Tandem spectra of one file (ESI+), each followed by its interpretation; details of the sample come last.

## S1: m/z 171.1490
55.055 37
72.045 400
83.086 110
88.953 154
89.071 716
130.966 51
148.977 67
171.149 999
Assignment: Tentatively 3-Cyclohexyl-1,1-dimethylurea, CN(C)C(=O)NC1CCCCC1 (C9H18N2O, [M+H]+). Confidence 0.54. RT 421 s.
Chance of each structure for C9H18N2O [M+H]+: 3-Cyclohexyl-1,1-dimethylurea, CN(C)C(=O)NC1CCCCC1, p=54% | something else, p=46%

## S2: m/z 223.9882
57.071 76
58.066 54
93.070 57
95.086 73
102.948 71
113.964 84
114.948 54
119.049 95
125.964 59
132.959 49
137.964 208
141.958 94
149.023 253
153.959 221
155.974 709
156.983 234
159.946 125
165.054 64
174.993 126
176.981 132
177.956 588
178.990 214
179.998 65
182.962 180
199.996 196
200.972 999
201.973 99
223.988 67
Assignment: Likely inorganic or metal-containing ion. Confidence 0.80. RT 418 s.

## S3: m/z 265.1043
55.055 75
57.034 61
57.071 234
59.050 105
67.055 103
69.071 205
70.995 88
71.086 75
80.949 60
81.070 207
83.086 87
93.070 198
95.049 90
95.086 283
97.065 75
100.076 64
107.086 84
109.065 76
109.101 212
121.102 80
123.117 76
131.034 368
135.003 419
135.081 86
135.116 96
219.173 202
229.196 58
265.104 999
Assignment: Low-mass fragments fit 109.101 C8H13+, 95.086 C7H11+, 57.071 C4H9+. RT 413 s.

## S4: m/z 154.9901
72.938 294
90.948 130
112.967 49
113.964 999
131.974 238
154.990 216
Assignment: Likely inorganic or metal-containing ion. Confidence 0.80. RT 423 s.

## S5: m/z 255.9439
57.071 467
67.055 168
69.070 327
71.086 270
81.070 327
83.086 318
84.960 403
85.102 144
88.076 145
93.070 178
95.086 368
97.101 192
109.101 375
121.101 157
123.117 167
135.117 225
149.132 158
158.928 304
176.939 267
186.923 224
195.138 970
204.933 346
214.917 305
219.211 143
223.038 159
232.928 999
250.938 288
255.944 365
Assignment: No annotation. RT 417 s.

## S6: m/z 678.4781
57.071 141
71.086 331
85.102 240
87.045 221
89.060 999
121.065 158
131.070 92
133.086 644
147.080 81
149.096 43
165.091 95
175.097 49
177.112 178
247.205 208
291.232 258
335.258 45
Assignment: Fragment formulas: 291.232 C19H31O2+, 133.086 C6H13O3+, 89.060 C4H9O2+, 71.086 C5H11+. [M+NH4]+ of C35H64O11; a weak lead is CC(C)CCCCCCc1ccc(OCCOCCOCCOCCOCCOCCOCCOCCOCCOCCO)cc1 or something close to it. Class: Phenol ethers. Confidence 0.52. RT 421 s.
Chance of each structure for C35H64O11 [M+NH4]+: CCCCCCCCCc1ccc(OCCOCCOCCOCCOCCOCCOCCOCCOCCOCCO)cc1, p=29% | CCCCCCC(C)(C)c1ccc(OCCOCCOCCOCCOCCOCCOCCOCCOCCOCCO)cc1, p=14% | CC(C)C(C)CC(C)(C)c1ccc(OCCOCCOCCOCCOCCOCCOCCOCCOCCOCCO)cc1, p=6% | CC(C)CCCCCCc1ccc(OCCOCCOCCOCCOCCOCCOCCOCCOCCOCCO)cc1, p=3% | something else, p=48%

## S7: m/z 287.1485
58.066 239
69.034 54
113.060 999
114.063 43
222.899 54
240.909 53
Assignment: Main product ions: 113.060 C6H9O2+, 69.034 C4H5O+. [M+H]+ of C14H22O6; a weak lead is C=C(C)C(=O)OCCOCCOCCOC(=O)C(=C)C or something close to it. Confidence 0.52. RT 415 s.
Chance of each structure for C14H22O6 [M+H]+: C=C(C)C(=O)OCCOCCOCCOC(=O)C(=C)C, p=39% | something else, p=61%

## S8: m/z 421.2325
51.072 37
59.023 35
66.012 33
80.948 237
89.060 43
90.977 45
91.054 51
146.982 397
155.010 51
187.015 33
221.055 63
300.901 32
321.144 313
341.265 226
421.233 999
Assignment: Tentatively Tri(butoxyethyl)phosphate, CCCCOCCOP(=O)(OCCOCCCC)OCCOCCCC (C18H39O7P, [M+Na]+). Class: Organic phosphoric acids and derivatives. Confidence 0.69. RT 415 s.
Chance of each structure for C18H39O7P [M+Na]+: Tri(butoxyethyl)phosphate, CCCCOCCOP(=O)(OCCOCCCC)OCCOCCCC, p=69% | tris[2-(2-methylpropoxy)ethyl] phosphate, CC(C)COCCOP(=O)(OCCOCC(C)C)OCCOCC(C)C, p=10% | tris[2-[(2-methylpropan-2-yl)oxy]ethyl] phosphate, CC(C)(C)OCCOP(=O)(OCCOC(C)(C)C)OCCOC(C)(C)C, p=3% | something else, p=18%

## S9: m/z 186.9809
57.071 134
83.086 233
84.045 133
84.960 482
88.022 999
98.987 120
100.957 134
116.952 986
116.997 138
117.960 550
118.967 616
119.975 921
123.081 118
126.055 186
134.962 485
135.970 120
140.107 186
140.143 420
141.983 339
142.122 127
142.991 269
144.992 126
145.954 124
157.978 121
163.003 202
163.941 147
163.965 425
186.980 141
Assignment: Likely inorganic or metal-containing ion. A better scan would help confirm this. Confidence 0.78. RT 418 s.

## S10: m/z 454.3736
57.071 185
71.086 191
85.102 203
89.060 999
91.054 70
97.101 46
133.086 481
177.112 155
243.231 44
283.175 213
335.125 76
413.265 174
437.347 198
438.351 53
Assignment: Losses from the precursor: NH3 to 437.347. [M+NH4]+ of C23H48O7; a weak lead is CCCCCCCCCCCOCCOCCOCCOCCOCCOCCO or something close to it. Confidence 0.66. RT 414 s.
Chance of each structure for C23H48O7 [M+NH4]+: CCCCCCCCCCCOCCOCCOCCOCCOCCOCCO, p=66% | something else, p=34%

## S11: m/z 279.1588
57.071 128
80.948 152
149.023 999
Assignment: [M+H]+ of C16H22O4; a weak lead is Dibutyl phthalate, CCCCOC(=O)c1ccccc1C(=O)OCCCC or something close to it. Confidence 0.66. RT 423 s.
Chance of each structure for C16H22O4 [M+H]+: Dibutyl phthalate, CCCCOC(=O)c1ccccc1C(=O)OCCCC, p=66% | Diisobutyl phthalate, CC(C)COC(=O)c1ccccc1C(=O)OCC(C)C, p=8% | something else, p=26%

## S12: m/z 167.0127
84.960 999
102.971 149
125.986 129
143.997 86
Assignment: Likely inorganic or metal-containing ion. Confidence 0.80. RT 418 s.

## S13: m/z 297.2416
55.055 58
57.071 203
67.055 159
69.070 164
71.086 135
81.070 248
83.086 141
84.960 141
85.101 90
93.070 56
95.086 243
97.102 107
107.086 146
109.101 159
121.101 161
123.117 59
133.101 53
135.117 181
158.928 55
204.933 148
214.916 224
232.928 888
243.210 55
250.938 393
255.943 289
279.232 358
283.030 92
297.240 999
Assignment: Losses from the precursor: H2O to 279.232. Low-mass fragments fit 95.086 C7H11+, 81.070 C6H9+, 57.071 C4H9+. RT 416 s.

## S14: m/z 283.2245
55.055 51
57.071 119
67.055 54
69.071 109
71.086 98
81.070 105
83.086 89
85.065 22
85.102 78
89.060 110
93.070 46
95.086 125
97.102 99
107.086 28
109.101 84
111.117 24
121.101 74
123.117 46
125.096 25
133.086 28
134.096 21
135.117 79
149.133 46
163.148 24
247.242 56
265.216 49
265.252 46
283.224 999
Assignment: Ion C15H32NaO3+, likely [M+Na]+ of C15H32O3; structure open. This ion alone may not settle the call. Confidence 0.73. RT 415 s.

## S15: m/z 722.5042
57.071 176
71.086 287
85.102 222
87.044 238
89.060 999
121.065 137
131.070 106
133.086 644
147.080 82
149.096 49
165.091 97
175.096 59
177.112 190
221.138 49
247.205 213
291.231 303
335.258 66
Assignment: [M+NH4]+ of C37H68O12; a weak lead is CCCCCCCCCc1ccc(OCCOCCOCCOCCOCCOCCOCCOCCOCCOCCOCCO)cc1 or something close to it. Class: Phenol ethers. Confidence 0.53. RT 421 s.
Chance of each structure for C37H68O12 [M+NH4]+: CCCCCCCCCc1ccc(OCCOCCOCCOCCOCCOCCOCCOCCOCCOCCOCCO)cc1, p=37% | CCCCCCC(C)(C)c1ccc(OCCOCCOCCOCCOCCOCCOCCOCCOCCOCCOCCO)cc1, p=11% | CCC(C)CCC(CC)c1ccc(OCCOCCOCCOCCOCCOCCOCCOCCOCCOCCOCCO)cc1, p=6% | something else, p=46%

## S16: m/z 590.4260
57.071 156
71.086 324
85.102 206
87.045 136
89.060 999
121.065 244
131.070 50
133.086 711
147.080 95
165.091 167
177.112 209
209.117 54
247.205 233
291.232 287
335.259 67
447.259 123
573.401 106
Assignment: Losses from the precursor: NH3 to 573.401. Main product ions: 291.232 C19H31O2+, 71.086 C5H11+. [M+NH4]+ of C31H56O9; a weak lead is CCCCCCCCCc1ccc(OCCOCCOCCOCCOCCOCCOCCOCCO)cc1 or something close to it. Class: Phenol ethers. Confidence 0.52. RT 423 s.
Chance of each structure for C31H56O9 [M+NH4]+: CCCCCCCCCc1ccc(OCCOCCOCCOCCOCCOCCOCCOCCO)cc1, p=30% | CCCCCCC(C)(C)c1ccc(OCCOCCOCCOCCOCCOCCOCCOCCO)cc1, p=20% | something else, p=50%

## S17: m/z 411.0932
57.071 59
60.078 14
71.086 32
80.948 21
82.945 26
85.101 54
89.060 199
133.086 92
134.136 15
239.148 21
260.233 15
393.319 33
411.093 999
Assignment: Low-mass fragments fit 89.060 C4H9O2+, 85.101 C6H13+, 57.071 C4H9+. Often a marker: 89.060 (polyethylene glycol unit); isomers are possible. Candidate ion formulas, none certain: C18H19O11+ (score 0.33, explains 58%); C19H15N4O7+ (score 0.13, explains 58%). RT 417 s.

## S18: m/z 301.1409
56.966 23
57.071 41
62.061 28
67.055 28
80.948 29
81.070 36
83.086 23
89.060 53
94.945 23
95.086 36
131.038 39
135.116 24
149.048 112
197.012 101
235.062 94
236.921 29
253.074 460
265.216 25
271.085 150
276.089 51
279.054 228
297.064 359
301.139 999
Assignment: Low-mass fragments fit 89.060 C4H9O2+, 81.070 C6H9+, 57.071 C4H9+. RT 413 s.

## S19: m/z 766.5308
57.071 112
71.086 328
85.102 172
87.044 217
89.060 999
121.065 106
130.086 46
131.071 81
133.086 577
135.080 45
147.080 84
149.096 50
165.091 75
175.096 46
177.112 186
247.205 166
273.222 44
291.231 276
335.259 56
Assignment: Main product ions: 291.231 C19H31O2+, 133.086 C6H13O3+, 89.060 C4H9O2+, 71.086 C5H11+. [M+NH4]+ of C39H72O13; a weak lead is CCCCCCCCCc1ccc(OCCOCCOCCOCCOCCOCCOCCOCCOCCOCCOCCOCCO)cc1 or something close to it. Confidence 0.52. RT 420 s.
Chance of each structure for C39H72O13 [M+NH4]+: CCCCCCCCCc1ccc(OCCOCCOCCOCCOCCOCCOCCOCCOCCOCCOCCOCCO)cc1, p=33% | CCCCCCC(C)(C)c1ccc(OCCOCCOCCOCCOCCOCCOCCOCCOCCOCCOCCOCCO)cc1, p=4% | something else, p=63%

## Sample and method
MS platform: Q Exactive
Run type: standard
Method: C18 positive ESI Q Exactive Plus
Data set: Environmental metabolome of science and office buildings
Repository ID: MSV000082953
